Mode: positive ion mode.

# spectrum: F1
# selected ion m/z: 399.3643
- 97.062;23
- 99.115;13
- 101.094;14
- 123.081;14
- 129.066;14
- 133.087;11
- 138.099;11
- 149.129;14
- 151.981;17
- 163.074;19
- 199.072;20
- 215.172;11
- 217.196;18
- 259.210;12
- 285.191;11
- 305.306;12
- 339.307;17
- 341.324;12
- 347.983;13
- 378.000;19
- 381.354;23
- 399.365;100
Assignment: Best ion formula, uncertain: C28H47O+. This scan alone may not settle the call. tR 7.0 min.

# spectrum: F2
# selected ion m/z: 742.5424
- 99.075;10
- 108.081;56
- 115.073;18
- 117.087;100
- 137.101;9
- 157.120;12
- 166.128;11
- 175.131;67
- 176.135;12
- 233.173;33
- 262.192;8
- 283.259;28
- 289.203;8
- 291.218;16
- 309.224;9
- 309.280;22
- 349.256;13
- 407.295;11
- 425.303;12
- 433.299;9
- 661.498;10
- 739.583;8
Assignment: By mass alone: 108.081 C7H10N+. No formula scored well. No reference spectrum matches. tR 7.0 min.

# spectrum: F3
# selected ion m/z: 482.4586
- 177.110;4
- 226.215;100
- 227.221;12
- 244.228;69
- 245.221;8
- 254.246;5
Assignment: Best ion formula, uncertain: C30H60NO3+. Confidence 0.58. tR 7.0 min.
Annotated peaks: 226.215: C14H28NO+ | 244.228: C14H30NO2+ | 254.246: C16H32NO+
Ranked candidates for C30H59NO3 [M+H]+: CCCCCCCCCCCCCCCC(=O)OCCNC(=O)CCCCCCCCCCC (in silico) 14% | not listed 86%

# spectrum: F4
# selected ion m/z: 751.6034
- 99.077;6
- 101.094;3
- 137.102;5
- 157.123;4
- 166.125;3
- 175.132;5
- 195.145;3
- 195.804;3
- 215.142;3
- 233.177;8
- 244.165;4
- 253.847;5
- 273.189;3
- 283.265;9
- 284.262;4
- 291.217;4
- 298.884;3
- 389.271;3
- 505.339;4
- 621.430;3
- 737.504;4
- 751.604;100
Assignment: By mass alone: 157.123 C9H17O2+. No formula scored well. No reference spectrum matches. tR 7.0 min.

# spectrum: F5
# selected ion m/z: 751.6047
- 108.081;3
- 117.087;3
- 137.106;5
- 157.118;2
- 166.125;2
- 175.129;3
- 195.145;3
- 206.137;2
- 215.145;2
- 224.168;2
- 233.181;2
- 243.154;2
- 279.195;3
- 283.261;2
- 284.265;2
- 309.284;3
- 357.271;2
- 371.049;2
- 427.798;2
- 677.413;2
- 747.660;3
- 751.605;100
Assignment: By mass alone: 108.081 C7H10N+. No formula scored well. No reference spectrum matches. tR 7.1 min.

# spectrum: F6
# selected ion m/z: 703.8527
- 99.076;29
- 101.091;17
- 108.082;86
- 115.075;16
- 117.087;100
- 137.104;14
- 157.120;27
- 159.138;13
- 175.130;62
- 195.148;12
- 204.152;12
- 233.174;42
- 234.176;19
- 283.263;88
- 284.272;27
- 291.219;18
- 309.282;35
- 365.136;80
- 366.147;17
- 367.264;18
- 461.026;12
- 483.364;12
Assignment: By mass alone: 108.082 C7H10N+. No formula scored well. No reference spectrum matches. tR 7.1 min.

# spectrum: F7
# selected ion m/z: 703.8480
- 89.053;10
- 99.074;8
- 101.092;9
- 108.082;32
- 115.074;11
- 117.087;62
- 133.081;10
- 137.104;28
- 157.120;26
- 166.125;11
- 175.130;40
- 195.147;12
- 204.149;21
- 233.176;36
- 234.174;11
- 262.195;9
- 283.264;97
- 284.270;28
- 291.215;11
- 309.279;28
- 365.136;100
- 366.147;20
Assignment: By mass alone: 108.082 C7H10N+. No formula scored well. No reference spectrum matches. tR 7.1 min.

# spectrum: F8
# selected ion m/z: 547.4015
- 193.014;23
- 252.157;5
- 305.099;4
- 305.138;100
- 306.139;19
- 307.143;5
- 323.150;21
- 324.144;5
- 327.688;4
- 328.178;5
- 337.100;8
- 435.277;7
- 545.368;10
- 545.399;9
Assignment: Ion C33H55O6+, likely [M+H]+ of C33H54O6; structure open. This scan alone may not settle the call. Confidence 0.89. tR 7.2 min.
Annotated peaks: 193.014: C9H5O5+ | 305.138: C17H21O5+ | 323.150: C17H23O6+
Ranked candidates for C33H54O6 [M+H]+: Tris(2-ethylhexyl)trimellitate, CCCCC(CC)COC(=O)c1ccc(C(=O)OCC(CC)CCCC)c(C(=O)OCC(CC)CCCC)c1 38% | trioctyl benzene-1,2,4-tricarboxylate, CCCCCCCCOC(=O)c1ccc(C(=O)OCCCCCCCC)c(C(=O)OCCCCCCCC)c1 19% | CCCCCC(C)COC(=O)c1ccc(C(=O)OCCC(C)CCCC)c(C(=O)OCCCCC(C)CC)c1 4% | not listed 39%

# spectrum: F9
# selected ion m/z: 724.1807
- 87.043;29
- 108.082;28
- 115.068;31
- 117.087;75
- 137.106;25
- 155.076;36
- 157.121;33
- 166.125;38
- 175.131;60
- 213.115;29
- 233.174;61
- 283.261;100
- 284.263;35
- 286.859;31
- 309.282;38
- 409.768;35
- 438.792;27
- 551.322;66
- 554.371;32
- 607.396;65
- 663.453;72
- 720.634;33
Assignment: By mass alone: 108.082 C7H10N+, 87.043 C4H7O2+. No formula scored well. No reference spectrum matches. tR 7.2 min.

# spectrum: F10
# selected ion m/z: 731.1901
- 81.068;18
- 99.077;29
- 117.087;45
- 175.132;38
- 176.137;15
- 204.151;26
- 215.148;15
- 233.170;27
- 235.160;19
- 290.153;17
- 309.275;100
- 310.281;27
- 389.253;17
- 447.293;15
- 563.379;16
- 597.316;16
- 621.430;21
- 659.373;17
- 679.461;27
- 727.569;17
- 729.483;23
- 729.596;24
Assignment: No formula scored well. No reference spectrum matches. tR 7.3 min.

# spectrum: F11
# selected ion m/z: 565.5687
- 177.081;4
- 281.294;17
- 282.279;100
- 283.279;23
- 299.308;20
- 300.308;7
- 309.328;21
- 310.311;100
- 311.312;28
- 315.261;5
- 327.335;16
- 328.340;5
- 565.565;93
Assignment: Likely N-[2-(hexadecanoylamino)ethyl]octadecanamide, CCCCCCCCCCCCCCCCCC(=O)NCCNC(=O)CCCCCCCCCCCCCCC or a close isomer (C36H72N2O2, [M+H]+). Class: Fatty Acyls. This scan alone may not settle the call. Confidence 0.74. tR 7.3 min.
Annotated peaks: 281.294: C18H37N2+ | 282.279: C18H36NO+ | 309.328: C20H41N2+ | 310.311: C20H40NO+ | 327.335: C20H43N2O+ | 565.565: C36H73N2O2+ precursor
Ranked candidates for C36H72N2O2 [M+H]+: N-[2-(hexadecanoylamino)ethyl]octadecanamide, CCCCCCCCCCCCCCCCCC(=O)NCCNC(=O)CCCCCCCCCCCCCCC 74% | not listed 26%

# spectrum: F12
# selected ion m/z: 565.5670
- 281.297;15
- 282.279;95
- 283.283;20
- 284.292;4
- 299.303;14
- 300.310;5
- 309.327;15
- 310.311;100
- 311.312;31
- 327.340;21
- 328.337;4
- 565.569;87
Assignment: Likely N-[2-(hexadecanoylamino)ethyl]octadecanamide, CCCCCCCCCCCCCCCCCC(=O)NCCNC(=O)CCCCCCCCCCCCCCC or a close isomer (C36H72N2O2, [M+H]+). Confidence 0.72. tR 7.4 min.
Annotated peaks: 282.279: C18H36NO+ | 284.292: C18H38NO+ | 299.303: C18H39N2O+ | 309.327: C20H41N2+ | 310.311: C20H40NO+ | 565.569: C36H73N2O2+ precursor
Ranked candidates for C36H72N2O2 [M+H]+: N-[2-(hexadecanoylamino)ethyl]octadecanamide, CCCCCCCCCCCCCCCCCC(=O)NCCNC(=O)CCCCCCCCCCCCCCC 72% | not listed 28%

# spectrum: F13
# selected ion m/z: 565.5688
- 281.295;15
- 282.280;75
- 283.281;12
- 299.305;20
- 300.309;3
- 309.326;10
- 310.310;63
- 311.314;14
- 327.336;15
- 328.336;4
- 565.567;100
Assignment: Likely N-[2-(hexadecanoylamino)ethyl]octadecanamide, CCCCCCCCCCCCCCCCCC(=O)NCCNC(=O)CCCCCCCCCCCCCCC or a close isomer (C36H72N2O2, [M+H]+). Class: Fatty Acyls. Confidence 0.73. tR 7.4 min.
Annotated peaks: 281.295: C18H37N2+ | 282.280: C18H36NO+ | 299.305: C18H39N2O+ | 309.326: C20H41N2+ | 310.310: C20H40NO+ | 327.336: C20H43N2O+ | 565.567: C36H73N2O2+ precursor
Ranked candidates for C36H72N2O2 [M+H]+: N-[2-(hexadecanoylamino)ethyl]octadecanamide, CCCCCCCCCCCCCCCCCC(=O)NCCNC(=O)CCCCCCCCCCCCCCC 73% | not listed 27%

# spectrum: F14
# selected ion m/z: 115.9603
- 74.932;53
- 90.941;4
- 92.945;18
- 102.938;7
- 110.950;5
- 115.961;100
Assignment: Reads as inorganic or metal-containing ion. Confidence 0.80. tR 7.4 min.

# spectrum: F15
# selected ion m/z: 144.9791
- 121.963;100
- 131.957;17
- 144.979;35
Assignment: Reads as inorganic or metal-containing ion. Confidence 0.80. tR 7.5 min.

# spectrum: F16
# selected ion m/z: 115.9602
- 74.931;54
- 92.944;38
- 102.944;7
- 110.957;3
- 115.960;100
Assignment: Reads as inorganic or metal-containing ion. Confidence 0.80. tR 7.5 min.

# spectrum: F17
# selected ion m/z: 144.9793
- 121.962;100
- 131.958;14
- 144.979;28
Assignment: Reads as inorganic or metal-containing ion. This scan alone may not settle the call. Confidence 0.70. tR 7.5 min.

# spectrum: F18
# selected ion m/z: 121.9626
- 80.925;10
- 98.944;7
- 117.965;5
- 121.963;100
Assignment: Reads as inorganic or metal-containing ion. This scan alone may not settle the call. Confidence 0.78. tR 7.5 min.

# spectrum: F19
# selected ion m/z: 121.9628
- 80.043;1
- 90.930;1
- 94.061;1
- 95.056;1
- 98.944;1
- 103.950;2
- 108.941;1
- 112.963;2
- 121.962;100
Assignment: Reads as inorganic or metal-containing ion. This scan alone may not settle the call. Confidence 0.74. tR 7.5 min.

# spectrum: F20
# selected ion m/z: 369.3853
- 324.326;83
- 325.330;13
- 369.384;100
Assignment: Likely Stearamidopropyl dimethylamine, CCCCCCCCCCCCCCCCCC(=O)NCCCN(C)C or a close isomer (C23H48N2O, [M+H]+). Class: Fatty Acyls. This scan alone may not settle the call. Confidence 0.76. tR 7.5 min.
Annotated peaks: 324.326: C21H42NO+ (loss of C2H7N) | 369.384: C23H49N2O+ precursor
Ranked candidates for C23H48N2O [M+H]+: Stearamidopropyl dimethylamine, CCCCCCCCCCCCCCCCCC(=O)NCCCN(C)C 76% | not listed 24%

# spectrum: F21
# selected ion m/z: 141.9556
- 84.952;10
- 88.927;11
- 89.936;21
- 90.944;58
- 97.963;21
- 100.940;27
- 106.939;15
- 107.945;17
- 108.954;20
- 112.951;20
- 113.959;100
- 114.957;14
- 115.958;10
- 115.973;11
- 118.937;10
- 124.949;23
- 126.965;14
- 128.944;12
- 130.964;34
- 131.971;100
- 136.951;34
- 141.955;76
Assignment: Reads as inorganic or metal-containing ion. Confidence 0.80. tR 7.5 min.

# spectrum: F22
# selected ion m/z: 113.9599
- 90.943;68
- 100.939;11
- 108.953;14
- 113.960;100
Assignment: Reads as inorganic or metal-containing ion. Confidence 0.80. tR 7.5 min.

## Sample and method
Sample origin: Homo sapiens
MS platform: maXis
Clinical group: healthy
Material: skin
Project: DrugMetabolism
